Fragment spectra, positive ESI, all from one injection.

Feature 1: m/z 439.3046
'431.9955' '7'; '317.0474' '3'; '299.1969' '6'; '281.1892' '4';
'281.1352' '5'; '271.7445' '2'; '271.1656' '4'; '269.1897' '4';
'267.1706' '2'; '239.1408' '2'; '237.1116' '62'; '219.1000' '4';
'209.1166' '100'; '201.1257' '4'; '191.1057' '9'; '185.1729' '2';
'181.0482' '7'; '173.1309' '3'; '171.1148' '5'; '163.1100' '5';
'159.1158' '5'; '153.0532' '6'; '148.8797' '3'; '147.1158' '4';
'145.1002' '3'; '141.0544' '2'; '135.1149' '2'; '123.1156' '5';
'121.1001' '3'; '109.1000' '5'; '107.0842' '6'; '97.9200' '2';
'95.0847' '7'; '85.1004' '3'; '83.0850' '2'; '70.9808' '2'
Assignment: Assigned ions: 237.1116 C13H17O4+, 209.1166 C12H17O3+. Best ion formula, uncertain: C25H43O6+. It comes off at 1238 s.
Candidates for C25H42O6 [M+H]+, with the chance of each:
Herboxidiene, COC(C(C)O)C(C)C1OC1(C)CC(C)C=CC=C(C)C1OC(CC(=O)O)CCC1C (0.15)
not listed (0.85)

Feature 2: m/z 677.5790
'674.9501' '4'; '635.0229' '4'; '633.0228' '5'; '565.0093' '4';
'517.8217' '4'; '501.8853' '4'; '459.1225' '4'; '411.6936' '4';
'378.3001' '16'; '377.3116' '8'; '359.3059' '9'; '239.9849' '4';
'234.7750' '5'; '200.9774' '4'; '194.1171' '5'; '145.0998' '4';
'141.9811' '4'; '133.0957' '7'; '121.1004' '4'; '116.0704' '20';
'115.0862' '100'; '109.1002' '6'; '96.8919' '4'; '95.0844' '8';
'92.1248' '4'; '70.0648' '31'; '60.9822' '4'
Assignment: Best ion formula, uncertain: C41H77N2O5+. This scan alone may not settle the call. It comes off at 1260 s.

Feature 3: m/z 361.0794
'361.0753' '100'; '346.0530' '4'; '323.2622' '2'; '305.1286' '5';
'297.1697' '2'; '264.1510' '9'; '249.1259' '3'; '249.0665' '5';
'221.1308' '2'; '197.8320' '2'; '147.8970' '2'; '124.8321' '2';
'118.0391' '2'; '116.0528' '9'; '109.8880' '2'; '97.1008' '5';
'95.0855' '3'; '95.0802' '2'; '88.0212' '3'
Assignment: By mass alone: 118.0391 C6H4N3+, 97.1008 C7H13+, 95.0855 C7H11+. It comes off at 1325 s.

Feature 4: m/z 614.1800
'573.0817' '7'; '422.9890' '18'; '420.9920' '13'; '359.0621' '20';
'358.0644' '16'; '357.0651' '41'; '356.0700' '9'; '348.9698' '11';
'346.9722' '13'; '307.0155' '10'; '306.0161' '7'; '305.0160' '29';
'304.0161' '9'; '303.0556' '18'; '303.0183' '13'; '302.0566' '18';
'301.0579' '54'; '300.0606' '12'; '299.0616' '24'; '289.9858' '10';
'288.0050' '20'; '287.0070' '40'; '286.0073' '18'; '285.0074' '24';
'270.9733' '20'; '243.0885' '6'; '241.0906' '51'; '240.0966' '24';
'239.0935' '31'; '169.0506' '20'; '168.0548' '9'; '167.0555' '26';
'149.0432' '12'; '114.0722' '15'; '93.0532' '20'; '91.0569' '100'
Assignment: By mass alone: 169.0506 C9H5N4+, 168.0548 C10H6N3+, 167.0555 C6H7N4O2+. It comes off at 1355 s.

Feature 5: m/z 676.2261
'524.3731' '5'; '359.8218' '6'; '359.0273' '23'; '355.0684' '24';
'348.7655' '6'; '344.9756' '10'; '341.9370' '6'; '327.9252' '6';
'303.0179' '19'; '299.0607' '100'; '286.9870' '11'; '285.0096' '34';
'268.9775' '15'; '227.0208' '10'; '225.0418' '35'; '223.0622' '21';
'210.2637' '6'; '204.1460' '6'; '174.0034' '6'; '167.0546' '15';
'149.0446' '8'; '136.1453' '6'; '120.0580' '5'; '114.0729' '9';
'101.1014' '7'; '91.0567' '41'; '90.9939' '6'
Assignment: Reads as siloxane background ion. It comes off at 1364 s.

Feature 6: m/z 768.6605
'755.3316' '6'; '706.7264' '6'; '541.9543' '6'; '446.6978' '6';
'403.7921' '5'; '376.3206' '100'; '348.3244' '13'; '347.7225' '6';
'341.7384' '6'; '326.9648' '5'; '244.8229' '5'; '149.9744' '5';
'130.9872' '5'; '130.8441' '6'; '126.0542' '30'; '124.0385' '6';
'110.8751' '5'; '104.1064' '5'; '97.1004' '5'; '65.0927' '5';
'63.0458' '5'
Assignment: By mass alone: 126.0542 C6H8NO2+, 104.1064 C5H14NO+, 97.1004 C7H13+. It comes off at 1488 s.

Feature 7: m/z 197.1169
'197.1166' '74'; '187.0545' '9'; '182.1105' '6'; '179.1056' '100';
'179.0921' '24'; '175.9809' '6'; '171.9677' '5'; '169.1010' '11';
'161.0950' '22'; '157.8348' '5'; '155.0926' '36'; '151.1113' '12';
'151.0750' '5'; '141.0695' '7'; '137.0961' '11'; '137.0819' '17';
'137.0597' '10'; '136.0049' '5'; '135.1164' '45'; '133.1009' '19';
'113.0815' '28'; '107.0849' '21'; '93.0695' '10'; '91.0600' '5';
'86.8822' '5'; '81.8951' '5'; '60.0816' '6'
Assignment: [M+H]+ of C11H16O3; best candidate, uncertain: Loliolide, CC1(C)CC(O)CC2(C)OC(=O)C=C12. It comes off at 1621 s.
Candidates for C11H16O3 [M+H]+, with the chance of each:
Loliolide, CC1(C)CC(O)CC2(C)OC(=O)C=C12 (0.59)
not listed (0.41)

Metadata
Source given for the study: environmental samples
Instrument: Q Exactive
Preparation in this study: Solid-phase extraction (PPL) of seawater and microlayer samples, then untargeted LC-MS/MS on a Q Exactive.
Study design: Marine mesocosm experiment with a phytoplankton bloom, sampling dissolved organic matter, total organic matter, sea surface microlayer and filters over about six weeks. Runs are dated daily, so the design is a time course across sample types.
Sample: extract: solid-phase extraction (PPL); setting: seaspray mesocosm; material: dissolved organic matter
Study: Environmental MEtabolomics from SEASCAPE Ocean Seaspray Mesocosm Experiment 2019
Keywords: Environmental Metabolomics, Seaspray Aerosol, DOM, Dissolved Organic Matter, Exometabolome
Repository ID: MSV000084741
